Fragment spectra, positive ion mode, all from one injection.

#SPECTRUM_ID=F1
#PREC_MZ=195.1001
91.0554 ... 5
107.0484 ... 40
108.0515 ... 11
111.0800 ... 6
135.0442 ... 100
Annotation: Formula candidates: C11H15O3+ 0.40. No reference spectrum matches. Observed at 187 s.

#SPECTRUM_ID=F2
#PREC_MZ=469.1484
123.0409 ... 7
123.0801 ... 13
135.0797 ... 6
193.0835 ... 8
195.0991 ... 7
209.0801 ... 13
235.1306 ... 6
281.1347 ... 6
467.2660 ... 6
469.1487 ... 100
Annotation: Formula candidates: C23H26NaO9+ 0.08. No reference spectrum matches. Observed at 323 s.

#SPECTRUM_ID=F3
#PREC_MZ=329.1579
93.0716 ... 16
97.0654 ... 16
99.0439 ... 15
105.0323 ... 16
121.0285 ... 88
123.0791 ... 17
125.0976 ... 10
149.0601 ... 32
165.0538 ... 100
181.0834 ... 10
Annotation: Small ions: 125.0976 C8H13O+, 93.0716 C7H9+. Formula candidates: C14H26NaO7+ 0.12. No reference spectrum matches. Observed at 324 s.

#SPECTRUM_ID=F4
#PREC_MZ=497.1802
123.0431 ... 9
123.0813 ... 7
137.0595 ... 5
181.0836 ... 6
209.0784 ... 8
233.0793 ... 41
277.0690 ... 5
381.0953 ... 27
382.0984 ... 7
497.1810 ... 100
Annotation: Formula candidates: C25H30NaO9+ 0.10. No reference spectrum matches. Observed at 348 s.

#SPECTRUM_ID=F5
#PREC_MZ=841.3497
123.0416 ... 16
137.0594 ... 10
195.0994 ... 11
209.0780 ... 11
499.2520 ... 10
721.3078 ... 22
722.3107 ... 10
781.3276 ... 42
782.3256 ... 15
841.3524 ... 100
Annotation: Precursor loses C2H4O2 to 781.3276. No formula scored well. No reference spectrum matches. Observed at 349 s.

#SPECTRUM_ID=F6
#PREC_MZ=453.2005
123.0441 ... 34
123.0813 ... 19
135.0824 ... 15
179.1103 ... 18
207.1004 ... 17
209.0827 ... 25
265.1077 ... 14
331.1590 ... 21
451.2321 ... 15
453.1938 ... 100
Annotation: No formula scored well. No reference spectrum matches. Observed at 402 s.

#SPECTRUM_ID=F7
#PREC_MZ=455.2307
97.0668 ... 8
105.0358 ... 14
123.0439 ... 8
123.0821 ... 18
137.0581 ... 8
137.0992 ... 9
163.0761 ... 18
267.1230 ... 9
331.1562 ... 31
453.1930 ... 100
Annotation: No formula scored well. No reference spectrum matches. Observed at 403 s.

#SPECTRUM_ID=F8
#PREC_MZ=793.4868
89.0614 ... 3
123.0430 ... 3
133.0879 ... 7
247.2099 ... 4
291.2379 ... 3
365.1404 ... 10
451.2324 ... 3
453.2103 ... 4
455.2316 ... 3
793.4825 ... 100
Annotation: Small ions: 89.0614 C4H9O2+. Commonly read as 89.0614 (polyethylene glycol unit), though other structures fit. No formula scored well. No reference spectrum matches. Observed at 411 s.

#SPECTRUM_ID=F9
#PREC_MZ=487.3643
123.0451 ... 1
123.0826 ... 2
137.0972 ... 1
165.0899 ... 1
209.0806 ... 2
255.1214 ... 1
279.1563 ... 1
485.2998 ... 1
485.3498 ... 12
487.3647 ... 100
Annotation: Best ion formula, uncertain: C25H52NaO7+. Another ion of the same compound would help confirm this. Observed at 433 s.

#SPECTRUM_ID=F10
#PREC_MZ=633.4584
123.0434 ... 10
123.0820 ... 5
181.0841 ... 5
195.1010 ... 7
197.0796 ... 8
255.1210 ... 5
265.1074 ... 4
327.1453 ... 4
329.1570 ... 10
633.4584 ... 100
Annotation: No formula scored well. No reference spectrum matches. Observed at 465 s.

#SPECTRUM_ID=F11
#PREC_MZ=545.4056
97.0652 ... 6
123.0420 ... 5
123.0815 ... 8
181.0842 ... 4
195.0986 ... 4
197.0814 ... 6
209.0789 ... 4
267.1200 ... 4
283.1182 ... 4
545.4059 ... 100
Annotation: No formula scored well. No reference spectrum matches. Observed at 468 s.

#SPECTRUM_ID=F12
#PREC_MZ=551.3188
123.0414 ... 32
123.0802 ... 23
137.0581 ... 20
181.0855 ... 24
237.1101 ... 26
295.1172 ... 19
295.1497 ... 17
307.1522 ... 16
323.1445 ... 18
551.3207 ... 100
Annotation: Formula candidates: C28H48NaO9+ 0.14. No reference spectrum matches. Observed at 496 s.

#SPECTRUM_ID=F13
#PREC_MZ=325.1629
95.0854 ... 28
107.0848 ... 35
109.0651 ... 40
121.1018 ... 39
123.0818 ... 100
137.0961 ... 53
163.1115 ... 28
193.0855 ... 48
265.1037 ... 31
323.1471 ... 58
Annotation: Precursor loses C6H10O5 to 163.1115. Formula candidates: C15H26NaO6+ 0.11; C15H24F3O4+ 0.09. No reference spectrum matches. Observed at 577 s.

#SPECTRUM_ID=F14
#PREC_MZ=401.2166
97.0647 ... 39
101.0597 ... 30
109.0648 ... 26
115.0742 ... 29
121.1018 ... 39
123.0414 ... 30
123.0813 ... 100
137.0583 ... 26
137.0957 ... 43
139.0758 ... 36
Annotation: No formula scored well. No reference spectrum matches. Observed at 649 s.

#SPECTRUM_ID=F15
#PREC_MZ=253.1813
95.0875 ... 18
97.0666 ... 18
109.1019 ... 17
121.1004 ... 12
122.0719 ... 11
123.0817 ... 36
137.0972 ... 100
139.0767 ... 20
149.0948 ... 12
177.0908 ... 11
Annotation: C15H25O3+; most likely C15H24O3 as [M+H]+. No structure assigned. Observed at 701 s.
Peak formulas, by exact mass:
  109.1019: C8H13+
  139.0767: C8H11O2+
  149.0948: C10H13O+

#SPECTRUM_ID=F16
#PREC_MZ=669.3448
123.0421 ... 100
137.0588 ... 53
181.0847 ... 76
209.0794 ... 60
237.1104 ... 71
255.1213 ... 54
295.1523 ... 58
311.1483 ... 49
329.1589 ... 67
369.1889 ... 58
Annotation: Formula candidates: C32H54NaO13+ 0.12. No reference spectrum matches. Observed at 759 s.

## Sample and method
MS platform: maXis
Method: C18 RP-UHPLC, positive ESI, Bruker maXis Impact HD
Run type: blank
Project: feeding study
Repository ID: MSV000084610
